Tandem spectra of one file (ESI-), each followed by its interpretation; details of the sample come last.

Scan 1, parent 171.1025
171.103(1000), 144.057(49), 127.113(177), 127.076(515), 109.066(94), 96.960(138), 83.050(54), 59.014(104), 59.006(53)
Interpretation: Ion formula probably C9H15O3-. A better scan would help confirm this. The spectrum may be mixed. Observed at 1240 s. Collision energy 40.
Fragment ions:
59.014: C2H3O2-
83.050: C5H7O- loss of C4H8O2
109.066: C7H9O- loss of C2H6O2
127.076: C7H11O2- loss of C2H4O
127.113: C8H15O- loss of CO2
171.103: precursor

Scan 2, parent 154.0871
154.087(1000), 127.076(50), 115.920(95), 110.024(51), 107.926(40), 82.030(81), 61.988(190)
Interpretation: The ion is C8H12NO2-. Observed at 1241 s. Collision energy 40.

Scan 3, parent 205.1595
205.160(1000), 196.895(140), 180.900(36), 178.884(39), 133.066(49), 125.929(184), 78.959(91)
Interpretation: Ion formula probably C14H21O-. The call may need more than this one scan. Observed at 1242 s. Collision energy 40.

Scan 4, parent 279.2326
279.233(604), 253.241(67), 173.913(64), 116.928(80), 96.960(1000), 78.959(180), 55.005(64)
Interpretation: Ion formula probably C18H31O2-. Observed at 1240 s. Collision energy 40.

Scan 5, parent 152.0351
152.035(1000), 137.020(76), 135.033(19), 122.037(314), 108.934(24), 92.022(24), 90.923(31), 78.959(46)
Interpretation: Likely formula C7H7NO3 ([M-H]-, ion C7H6NO3-). Observed at 1241 s. Collision energy 40.

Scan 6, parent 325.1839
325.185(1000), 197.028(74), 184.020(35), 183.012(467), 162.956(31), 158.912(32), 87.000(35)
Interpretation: Tentatively 4-dodecan-6-ylbenzenesulfonic acid, CCCCCCC(CCCCC)c1ccc(S(=O)(=O)O)cc1 or a related isomer (C18H30O3S, [M-H]-). Class: Benzene and substituted derivatives. Observed at 1241 s. Collision energy 40.
Fragment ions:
183.012: C8H7O3S-
197.028: C9H9O3S-
325.185: precursor
Chance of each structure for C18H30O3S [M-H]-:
4-dodecan-3-ylbenzenesulfonic acid, CCCCCCCCCC(CC)c1ccc(S(=O)(=O)O)cc1, p=0.30
4-dodecan-2-ylbenzenesulfonic acid, CCCCCCCCCCC(C)c1ccc(S(=O)(=O)O)cc1, p=0.09
4-dodecan-6-ylbenzenesulfonic acid, CCCCCCC(CCCCC)c1ccc(S(=O)(=O)O)cc1, p=0.03
4-(4,6,8-trimethylnonan-3-yl)benzenesulfonic acid, CCC(c1ccc(S(=O)(=O)O)cc1)C(C)CC(C)CC(C)C, p=0.03
none of these, p=0.55

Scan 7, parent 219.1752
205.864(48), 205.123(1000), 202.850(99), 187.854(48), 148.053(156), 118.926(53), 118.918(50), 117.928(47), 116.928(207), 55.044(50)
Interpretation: Ion formula probably C15H23O-. Much of the strong signal is not assigned to this ion. Observed at 1240 s. Collision energy 40.

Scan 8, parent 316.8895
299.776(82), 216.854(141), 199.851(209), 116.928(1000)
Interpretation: Reads as inorganic or metal-containing ion. The spectrum may be mixed. Observed at 1241 s. Collision energy 40.

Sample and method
Acquired on: Thermo Q Exactive HF-X Orbitrap
Preparation in this study: Tissue (10 mg) extracted in 80% methanol with heavy-labelled internal standards; HILIC ZIC-pHILIC pH 9; Q Exactive HF-X, positive/negative polarity switching, full MS; pooled QC injected regularly.
Run type: pooled QC
Method: data-dependent MS/MS, negative mode
Sample metadata: material: Brain; chromatography: HILIC; SeQuant ZIC- pHILIC (150 x 2.1mm,5um)
Study: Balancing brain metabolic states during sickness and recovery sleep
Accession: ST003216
